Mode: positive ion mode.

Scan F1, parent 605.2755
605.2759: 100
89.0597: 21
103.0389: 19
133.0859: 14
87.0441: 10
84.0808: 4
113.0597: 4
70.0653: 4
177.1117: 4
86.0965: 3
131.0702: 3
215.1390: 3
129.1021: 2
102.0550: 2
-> Formula candidates: C23H45N2O16+ 0.81. Assuming C23H45N2O16+: assigned ions: 215.1390 C10H19N2O3+, 177.1117 C8H17O4+, 131.0702 C6H11O3+, 129.1021 C6H13N2O+, 113.0597 C6H9O2+, 103.0389 C4H7O3+, 102.0550 C4H8NO2+, 89.0597 C4H9O2+, 87.0441 C4H7O2+, 86.0965 C5H12N+, 84.0808 C5H10N+, 70.0653 C4H8N+. Retention 3.0 min.

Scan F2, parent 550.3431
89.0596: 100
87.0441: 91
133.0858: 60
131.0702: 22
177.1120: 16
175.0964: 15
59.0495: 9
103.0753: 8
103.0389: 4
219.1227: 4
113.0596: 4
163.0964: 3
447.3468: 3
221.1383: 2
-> Ion C23H52NO13+, likely [M+NH4]+ of C23H48O13; structure open. Confidence 0.88. Retention 2.9 min.
Peaks:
m/z 177.1120 C8H17O4+
m/z 175.0964 C8H15O4+
m/z 131.0702 C6H11O3+
m/z 103.0753 C5H11O2+
m/z 103.0389 C4H7O3+
m/z 89.0596 C4H9O2+
m/z 87.0441 C4H7O2+
m/z 59.0495 C3H7O+

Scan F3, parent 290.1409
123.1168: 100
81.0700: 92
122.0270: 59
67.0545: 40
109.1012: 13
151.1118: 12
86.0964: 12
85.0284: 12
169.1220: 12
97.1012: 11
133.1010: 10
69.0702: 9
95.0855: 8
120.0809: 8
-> Ion C13H24NO4S+, likely [M+H]+ of C13H23NO4S; structure open. Class: Carboxylic acids and derivatives. Confidence 0.76. Retention 3.0 min.
Peaks:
m/z 169.1220 C10H17O2+
m/z 151.1118 C10H15O+
m/z 123.1168 C9H15+
m/z 122.0270 C3H8NO2S+
m/z 120.0809 C8H10N+
m/z 109.1012 C8H13+
m/z 97.1012 C7H13+
m/z 95.0855 C7H11+
m/z 86.0964 C5H12N+
m/z 85.0284 C4H5O2+
m/z 81.0700 C6H9+
m/z 69.0702 C5H9+
m/z 67.0545 C5H7+

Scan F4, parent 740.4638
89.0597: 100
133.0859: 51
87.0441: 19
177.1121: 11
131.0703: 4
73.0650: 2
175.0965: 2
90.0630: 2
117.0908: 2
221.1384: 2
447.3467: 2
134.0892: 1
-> [M+NH4]+ of C32H66O17, probably HO-PEG16-OH, OCCOCCOCCOCCOCCOCCOCCOCCOCCOCCOCCOCCOCCOCCOCCOCCO. Class: Organooxygen compounds. Confidence 0.84. Retention 3.3 min.
Candidates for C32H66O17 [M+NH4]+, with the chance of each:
HO-PEG16-OH, OCCOCCOCCOCCOCCOCCOCCOCCOCCOCCOCCOCCOCCOCCOCCOCCO: 0.84
other: 0.16
Peaks:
m/z 177.1121 C8H17O4+ (*CCOCCOCCOCCO)
m/z 131.0703 C6H11O3+
m/z 89.0597 C4H9O2+ (*CCOCCO)
m/z 87.0441 C4H7O2+

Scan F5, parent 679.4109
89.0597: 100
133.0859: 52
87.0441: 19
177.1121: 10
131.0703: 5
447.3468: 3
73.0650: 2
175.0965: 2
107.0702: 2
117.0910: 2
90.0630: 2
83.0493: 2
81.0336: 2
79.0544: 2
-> [M+H]+ of C30H62O16, probably HO-PEG15-OH, OCCOCCOCCOCCOCCOCCOCCOCCOCCOCCOCCOCCOCCOCCOCCO. Confidence 0.86. Retention 3.2 min.
Candidates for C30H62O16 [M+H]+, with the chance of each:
HO-PEG15-OH, OCCOCCOCCOCCOCCOCCOCCOCCOCCOCCOCCOCCOCCOCCOCCO: 0.86
other: 0.14
Peaks:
m/z 177.1121 C8H17O4+ (*CCOCCOCCOCCO)
m/z 131.0703 C6H11O3+
m/z 89.0597 C4H9O2+ (*CCOCCO)
m/z 87.0441 C4H7O2+

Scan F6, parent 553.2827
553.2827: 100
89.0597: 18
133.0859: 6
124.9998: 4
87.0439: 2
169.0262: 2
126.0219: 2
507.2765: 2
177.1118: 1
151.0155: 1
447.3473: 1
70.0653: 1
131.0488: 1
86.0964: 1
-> Ion C23H46NaO13+, likely [M+Na]+ of C23H46O13; structure open. Class: Carboxylic acids and derivatives. Another ion of the same compound would help confirm this. Confidence 0.82. Retention 3.2 min.
Peaks:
m/z 553.2827 C23H46NaO13+ precursor
m/z 507.2765 C22H44NaO11+ (CH2O2 lost)
m/z 177.1118 C8H17O4+
m/z 131.0488 C9H7O+
m/z 89.0597 C4H9O2+
m/z 87.0439 C4H7O2+

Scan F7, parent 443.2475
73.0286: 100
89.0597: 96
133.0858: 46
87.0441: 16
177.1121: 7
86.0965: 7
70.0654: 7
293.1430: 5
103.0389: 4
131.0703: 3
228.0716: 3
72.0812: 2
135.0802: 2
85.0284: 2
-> Ion C19H39O11+, likely [M+H]+ of C19H38O11; structure open. Confidence 0.75. Retention 2.9 min.
Candidates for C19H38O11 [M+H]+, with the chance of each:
O=COCCOCCOCCOCCOCCOCCOCCOCCOCCO (in silico): 0.17
O=C(O)CCOCCOCCOCCOCCOCCOCCOCCOCCO: 0.05
other: 0.78
Peaks:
m/z 177.1121 C8H17O4+
m/z 103.0389 C4H7O3+
m/z 89.0597 C4H9O2+
m/z 87.0441 C4H7O2+
m/z 73.0286 C3H5O2+

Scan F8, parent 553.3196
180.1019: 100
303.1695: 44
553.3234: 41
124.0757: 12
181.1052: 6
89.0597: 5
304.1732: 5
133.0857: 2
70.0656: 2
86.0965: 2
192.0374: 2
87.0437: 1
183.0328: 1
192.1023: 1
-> Tentative composition C24H50NaO12+. Another ion of the same compound would help confirm this. Some main peaks are unassigned, so the spectrum may be mixed. Retention 3.3 min.

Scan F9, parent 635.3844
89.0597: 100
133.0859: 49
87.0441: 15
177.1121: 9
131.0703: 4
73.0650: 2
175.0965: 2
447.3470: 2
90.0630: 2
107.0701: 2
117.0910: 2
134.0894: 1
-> [M+H]+ of C28H58O15, probably HO-PEG14-OH, OCCOCCOCCOCCOCCOCCOCCOCCOCCOCCOCCOCCOCCOCCO. Class: Organooxygen compounds. Confidence 0.83. Retention 3.1 min.
Candidates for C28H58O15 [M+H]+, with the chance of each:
HO-PEG14-OH, OCCOCCOCCOCCOCCOCCOCCOCCOCCOCCOCCOCCOCCOCCO: 0.83
other: 0.17
Peaks:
m/z 177.1121 C8H17O4+ (*CCOCCOCCOCCO)
m/z 131.0703 C6H11O3+
m/z 89.0597 C4H9O2+ (*CCOCCO)
m/z 87.0441 C4H7O2+

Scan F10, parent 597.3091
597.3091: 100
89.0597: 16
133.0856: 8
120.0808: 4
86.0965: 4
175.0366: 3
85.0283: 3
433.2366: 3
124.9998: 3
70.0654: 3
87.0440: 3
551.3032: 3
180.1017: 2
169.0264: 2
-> Losses from the precursor: CH2O2 to 551.3032. Low-mass fragments fit 120.0808 C8H10N+, 89.0597 C4H9O2+, 87.0440 C4H7O2+, 86.0965 C5H12N+, 85.0283 C4H5O2+, 70.0654 C4H8N+. Often a marker: 120.0808 (phenylalanine immonium), 89.0597 (polyethylene glycol unit), 86.0965 (leucine or isoleucine immonium); isomers are possible. Retention 3.2 min.

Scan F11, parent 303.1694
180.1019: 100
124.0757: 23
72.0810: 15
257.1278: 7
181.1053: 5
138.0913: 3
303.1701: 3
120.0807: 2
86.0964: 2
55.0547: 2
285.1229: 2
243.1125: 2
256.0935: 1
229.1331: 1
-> Tentative composition C17H23N2O3+. Confidence 0.53. Retention 3.3 min.
Peaks:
m/z 303.1701 C17H23N2O3+ precursor
m/z 257.1278 C15H17N2O2+ (C2H6O lost)
m/z 180.1019 C10H14NO2+
m/z 124.0757 C7H10NO+
m/z 72.0810 C4H10N+

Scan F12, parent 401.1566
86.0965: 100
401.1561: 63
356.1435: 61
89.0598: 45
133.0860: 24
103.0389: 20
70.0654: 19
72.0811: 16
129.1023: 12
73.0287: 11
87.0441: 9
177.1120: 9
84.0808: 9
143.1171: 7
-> Low-mass fragments fit 129.1023 C6H13N2O+, 103.0389 C4H7O3+, 89.0598 C4H9O2+, 87.0441 C4H7O2+, 86.0965 C5H12N+, 84.0808 C5H10N+, 73.0287 C3H5O2+, 72.0811 C4H10N+, 70.0654 C4H8N+. Often a marker: 89.0598 (polyethylene glycol unit), 86.0965 (leucine or isoleucine immonium), 70.0654 (proline immonium); isomers are possible. Retention 3.1 min.

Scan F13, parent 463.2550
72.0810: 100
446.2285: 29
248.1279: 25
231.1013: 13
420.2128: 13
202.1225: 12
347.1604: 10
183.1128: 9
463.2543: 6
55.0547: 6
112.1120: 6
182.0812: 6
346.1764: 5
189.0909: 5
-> Ion C23H35N4O6+, likely [M+H]+ of C23H34N4O6; structure open. Confidence 0.88. Retention 3.0 min.
Peaks:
m/z 463.2543 C23H35N4O6+ precursor
m/z 446.2285 C23H32N3O6+ (NH3 lost)
m/z 420.2128 C21H30N3O6+ (C2H5N lost)
m/z 347.1604 C18H23N2O5+
m/z 346.1764 C18H24N3O4+
m/z 248.1279 C14H18NO3+
m/z 231.1013 C14H15O3+
m/z 202.1225 C13H16NO+
m/z 189.0909 C12H13O2+
m/z 183.1128 C9H15N2O2+
m/z 182.0812 C9H12NO3+
m/z 112.1120 C7H14N+
m/z 72.0810 C4H10N+
m/z 55.0547 C4H7+

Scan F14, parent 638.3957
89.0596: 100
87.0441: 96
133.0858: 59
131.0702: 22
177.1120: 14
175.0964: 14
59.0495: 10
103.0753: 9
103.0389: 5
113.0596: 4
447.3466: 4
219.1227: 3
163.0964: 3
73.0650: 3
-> Ion C27H60NO15+, likely [M+NH4]+ of C27H56O15; structure open. Confidence 0.72. Retention 3.1 min.
Peaks:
m/z 177.1120 C8H17O4+
m/z 175.0964 C8H15O4+
m/z 131.0702 C6H11O3+
m/z 113.0596 C6H9O2+
m/z 103.0753 C5H11O2+
m/z 103.0389 C4H7O3+
m/z 89.0596 C4H9O2+
m/z 87.0441 C4H7O2+
m/z 59.0495 C3H7O+

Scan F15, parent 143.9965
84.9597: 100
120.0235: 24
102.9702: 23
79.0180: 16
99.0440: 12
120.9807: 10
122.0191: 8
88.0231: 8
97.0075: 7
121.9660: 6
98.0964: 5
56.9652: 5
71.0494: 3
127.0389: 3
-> Likely inorganic or metal-containing ion. A better scan would help confirm this. Confidence 0.78. Retention 3.0 min.

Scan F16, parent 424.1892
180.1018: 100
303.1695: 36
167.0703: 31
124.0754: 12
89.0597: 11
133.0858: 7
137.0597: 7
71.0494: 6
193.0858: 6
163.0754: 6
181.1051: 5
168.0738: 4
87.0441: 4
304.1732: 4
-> Low-mass fragments fit 89.0597 C4H9O2+, 71.0494 C4H7O+. Formula candidates: C20H30N3O5S+ 0.44. Retention 3.3 min.

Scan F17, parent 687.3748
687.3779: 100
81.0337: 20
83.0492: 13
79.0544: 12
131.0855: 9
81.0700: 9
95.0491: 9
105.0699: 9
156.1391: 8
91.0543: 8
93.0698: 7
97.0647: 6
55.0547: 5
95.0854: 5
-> Low-mass fragments fit 156.1391 C9H18NO+, 131.0855 C10H11+, 105.0699 C8H9+, 97.0647 C6H9O+, 95.0854 C7H11+, 95.0491 C6H7O+, 93.0698 C7H9+, 91.0543 C7H7+, 83.0492 C5H7O+, 81.0700 C6H9+, 81.0337 C5H5O+, 79.0544 C6H7+, 55.0547 C4H7+. Often a marker: 91.0543 (benzyl or tropylium); isomers are possible. Retention 3.2 min.

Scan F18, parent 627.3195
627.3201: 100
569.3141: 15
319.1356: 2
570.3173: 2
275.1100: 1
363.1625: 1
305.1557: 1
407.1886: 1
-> Tentative composition C26H52NaO15+. A better scan would help confirm this. Confidence 0.70. Retention 3.1 min.
Peaks:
m/z 627.3201 C26H52NaO15+ precursor
m/z 407.1886 C16H32NaO10+
m/z 363.1625 C14H28NaO9+
m/z 319.1356 C12H24NaO8+
m/z 305.1557 C12H26NaO7+
m/z 275.1100 C10H20NaO7+

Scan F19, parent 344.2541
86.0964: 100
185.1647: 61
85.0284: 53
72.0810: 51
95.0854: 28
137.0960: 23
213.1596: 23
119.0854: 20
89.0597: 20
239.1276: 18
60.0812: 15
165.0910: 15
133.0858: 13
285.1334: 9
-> Ion C17H34N3O4+, likely [M+H]+ of C17H33N3O4; structure open. Class: Polypeptides. A better scan would help confirm this. Confidence 0.92. Retention 3.0 min.
Peaks:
m/z 213.1596 C11H21N2O2+
m/z 185.1647 C10H21N2O+
m/z 165.0910 C10H13O2+
m/z 137.0960 C9H13O+
m/z 119.0854 C9H11+
m/z 95.0854 C7H11+
m/z 86.0964 C5H12N+
m/z 85.0284 C4H5O2+
m/z 72.0810 C4H10N+
m/z 60.0812 C3H10N+

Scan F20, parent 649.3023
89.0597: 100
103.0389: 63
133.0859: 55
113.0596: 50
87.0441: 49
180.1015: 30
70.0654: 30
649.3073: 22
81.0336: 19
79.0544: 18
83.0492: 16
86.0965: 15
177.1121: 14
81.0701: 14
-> Low-mass fragments fit 113.0596 C6H9O2+, 103.0389 C4H7O3+, 89.0597 C4H9O2+, 87.0441 C4H7O2+, 86.0965 C5H12N+, 83.0492 C5H7O+, 81.0701 C6H9+, 81.0336 C5H5O+, 79.0544 C6H7+, 70.0654 C4H8N+. Often a marker: 89.0597 (polyethylene glycol unit), 86.0965 (leucine or isoleucine immonium), 70.0654 (proline immonium); isomers are possible. Formula candidates: C25H49N2O17+ 0.23. Retention 3.1 min.

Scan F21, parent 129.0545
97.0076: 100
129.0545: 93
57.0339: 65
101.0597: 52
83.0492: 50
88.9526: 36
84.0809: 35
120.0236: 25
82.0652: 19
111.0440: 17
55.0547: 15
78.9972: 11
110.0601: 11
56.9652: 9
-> Losses from the precursor: H2O to 111.0440, CO to 101.0597, CH2O2 to 83.0492, C2H2O3 to 55.0547. Low-mass fragments fit 111.0440 C6H7O2+, 101.0597 C5H9O2+, 83.0492 C5H7O+, 57.0339 C3H5O+, 55.0547 C4H7+. Retention 3.1 min.

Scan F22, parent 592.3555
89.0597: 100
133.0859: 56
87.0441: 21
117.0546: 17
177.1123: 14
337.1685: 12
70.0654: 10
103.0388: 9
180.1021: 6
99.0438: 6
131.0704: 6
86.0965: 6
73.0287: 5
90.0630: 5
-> Ion C25H54NO14+, likely [M+NH4]+ of C25H50O14; structure open. Class: Carboxylic acids and derivatives. Confidence 0.81. Retention 3.1 min.
Candidates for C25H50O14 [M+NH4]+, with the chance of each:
O=C(O)CCOCCOCCOCCOCCOCCOCCOCCOCCOCCOCCOCCO: 0.13
O=COCCOCCOCCOCCOCCOCCOCCOCCOCCOCCOCCOCCO (in silico): 0.12
COC(=O)COCCOCCOCCOCCOCCOCCOCCOCCOCCOCCOCCO: 0.09
other: 0.66
Peaks:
m/z 180.1021 C10H14NO2+
m/z 177.1123 C8H17O4+
m/z 131.0704 C6H11O3+
m/z 117.0546 C5H9O3+
m/z 103.0388 C4H7O3+
m/z 99.0438 C5H7O2+
m/z 89.0597 C4H9O2+
m/z 87.0441 C4H7O2+
m/z 73.0287 C3H5O2+

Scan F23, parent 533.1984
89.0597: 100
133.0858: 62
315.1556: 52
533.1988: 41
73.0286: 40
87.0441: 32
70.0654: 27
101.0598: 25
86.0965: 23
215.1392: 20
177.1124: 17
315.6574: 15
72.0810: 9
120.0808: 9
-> Formula candidates: C22H33N2O13+ 0.52. Assuming C22H33N2O13+: fragment formulas: 315.1556 C14H23N2O6+, 215.1392 C10H19N2O3+, 177.1124 C8H17O4+, 120.0808 C8H10N+, 101.0598 C5H9O2+, 89.0597 C4H9O2+, 87.0441 C4H7O2+, 86.0965 C5H12N+, 73.0286 C3H5O2+, 72.0810 C4H10N+, 70.0654 C4H8N+. Retention 3.0 min.

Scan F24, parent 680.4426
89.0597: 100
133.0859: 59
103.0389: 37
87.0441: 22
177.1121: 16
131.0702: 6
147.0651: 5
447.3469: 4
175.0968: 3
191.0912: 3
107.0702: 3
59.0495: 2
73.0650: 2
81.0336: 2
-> Tentatively OCCOCCOCCOCCOCCOCCOCCCCOCCOCCOCCOCCOCCOCCOCCO or a related isomer (C30H62O15, [M+NH4]+). Class: Organooxygen compounds. Confidence 0.52. Retention 3.1 min.
Candidates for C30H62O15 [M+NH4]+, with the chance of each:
CCOCCOCCOCCOCCOCCOCCOCCOCCOCCOCCOCCOCCOCCOCCO: 0.30
OCCOCCOCCOCCOCCOCCOCCCCOCCOCCOCCOCCOCCOCCOCCO: 0.17
other: 0.53
Peaks:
m/z 177.1121 C8H17O4+
m/z 147.0651 C6H11O4+
m/z 131.0702 C6H11O3+
m/z 103.0389 C4H7O3+
m/z 89.0597 C4H9O2+
m/z 87.0441 C4H7O2+

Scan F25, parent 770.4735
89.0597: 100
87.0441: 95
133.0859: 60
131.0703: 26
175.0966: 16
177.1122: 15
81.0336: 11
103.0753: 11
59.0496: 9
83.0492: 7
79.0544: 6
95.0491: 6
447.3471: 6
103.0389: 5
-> Tentative composition C33H72NO18+. Confidence 0.62. Retention 3.3 min.
Peaks:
m/z 177.1122 C8H17O4+
m/z 175.0966 C8H15O4+
m/z 131.0703 C6H11O3+
m/z 103.0753 C5H11O2+
m/z 103.0389 C4H7O3+
m/z 95.0491 C6H7O+
m/z 89.0597 C4H9O2+
m/z 87.0441 C4H7O2+
m/z 83.0492 C5H7O+
m/z 81.0336 C5H5O+
m/z 79.0544 C6H7+
m/z 59.0496 C3H7O+

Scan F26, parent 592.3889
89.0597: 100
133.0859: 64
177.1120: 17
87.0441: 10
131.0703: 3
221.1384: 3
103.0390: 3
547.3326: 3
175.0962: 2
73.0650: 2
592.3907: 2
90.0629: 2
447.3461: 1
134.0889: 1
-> Ion C26H58NO13+, likely [M+NH4]+ of C26H54O13; structure open. Confidence 0.77. Retention 2.9 min.
Candidates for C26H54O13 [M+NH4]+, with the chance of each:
CCOCCOCCOCCOCCOCCOCCOCCOCCOCCOCCOCCOCCO: 0.43
OCCOCCOCCOCCOCCOCCCCOCCOCCOCCOCCOCCOCCO: 0.05
other: 0.52
Peaks:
m/z 592.3907 C26H58NO13+ precursor
m/z 177.1120 C8H17O4+
m/z 89.0597 C4H9O2+
m/z 87.0441 C4H7O2+

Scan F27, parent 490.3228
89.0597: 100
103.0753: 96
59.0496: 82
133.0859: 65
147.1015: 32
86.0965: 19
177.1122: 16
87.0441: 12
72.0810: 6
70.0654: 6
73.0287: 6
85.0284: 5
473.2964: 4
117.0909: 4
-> [M+NH4]+ of C21H44O11, probably COCCOCCOCCOCCOCCOCCOCCOCCOCCOCCO. Class: Organooxygen compounds. Confidence 0.72. Retention 3.0 min.
Candidates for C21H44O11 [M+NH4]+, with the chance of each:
COCCOCCOCCOCCOCCOCCOCCOCCOCCOCCO: 0.72
other: 0.28
Peaks:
m/z 473.2964 C21H45O11+ (NH3 lost)
m/z 177.1122 C8H17O4+
m/z 147.1015 C7H15O3+ (*CCOCCOCCOC)
m/z 103.0753 C5H11O2+ (*CCOCCOC)
m/z 89.0597 C4H9O2+
m/z 87.0441 C4H7O2+
m/z 85.0284 C4H5O2+
m/z 73.0287 C3H5O2+
m/z 59.0496 C3H7O+

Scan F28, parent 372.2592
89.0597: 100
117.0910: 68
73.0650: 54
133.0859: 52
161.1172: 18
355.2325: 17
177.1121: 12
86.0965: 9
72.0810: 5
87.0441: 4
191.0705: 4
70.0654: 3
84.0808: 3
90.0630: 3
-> [M+NH4]+ of C16H34O8, probably CCOCCOCCOCCOCCOCCOCCOCCO. Class: Organooxygen compounds. Confidence 0.73. Retention 2.9 min.
Candidates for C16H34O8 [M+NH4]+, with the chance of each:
CCOCCOCCOCCOCCOCCOCCOCCO: 0.73
other: 0.27
Peaks:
m/z 355.2325 C16H35O8+ (NH3 lost)
m/z 177.1121 C8H17O4+
m/z 161.1172 C8H17O3+ (*CCOCCOCCOCC)
m/z 117.0910 C6H13O2+ (*CCOCCOCC)
m/z 89.0597 C4H9O2+
m/z 87.0441 C4H7O2+
m/z 73.0650 C4H9O+ (*CCOCC)

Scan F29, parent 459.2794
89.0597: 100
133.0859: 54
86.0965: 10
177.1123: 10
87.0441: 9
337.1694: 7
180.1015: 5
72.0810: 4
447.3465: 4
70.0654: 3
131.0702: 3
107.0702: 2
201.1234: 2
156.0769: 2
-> Low-mass fragments fit 89.0597 C4H9O2+, 87.0441 C4H7O2+, 86.0965 C5H12N+. Often a marker: 89.0597 (polyethylene glycol unit); isomers are possible. Retention 3.1 min.

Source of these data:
Sample origin: Homo sapiens
Mass spectrometer: Q Exactive
Study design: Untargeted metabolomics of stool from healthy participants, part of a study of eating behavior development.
Sample metadata: method: C18 RP-UHPLC, Q Exactive, positive mode; extract: ethanol-water (9:1); material: stool; clinical group: healthy
Dataset: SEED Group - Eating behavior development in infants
